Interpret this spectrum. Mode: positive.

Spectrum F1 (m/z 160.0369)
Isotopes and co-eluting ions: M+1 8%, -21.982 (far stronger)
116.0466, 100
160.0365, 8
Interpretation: Likely formula C7H7NO2 ([M+Na]+, ion C7H7NNaO2+). A better scan would help confirm this. (p = 0.71). Retention 7.0 min. Collision energy 35.
Assigned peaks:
- 116.0466 C6H7NNa+ loss of CO2
- 160.0365 C7H7NNaO2+ precursor
Structure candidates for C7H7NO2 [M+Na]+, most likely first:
- 8% 3-Methylpicolinic acid, Cc1cccnc1C(=O)O
- 4% Trigonelline, C[n+]1cccc(C(=O)[O-])c1
- 88% not listed

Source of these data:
Organism: Homo sapiens
Mass spectrometer: Thermo Orbitrap Fusion Lumos Tribrid
Run details: time: day 28 after CAR T infusion; treatment: CD19 CAR T cell therapy; clinical group: leukemia, long-term responder to CD19 CAR T therapy; material: bone marrow serum; method: HILIC positive; sample source: Bone marrow serum
Dataset: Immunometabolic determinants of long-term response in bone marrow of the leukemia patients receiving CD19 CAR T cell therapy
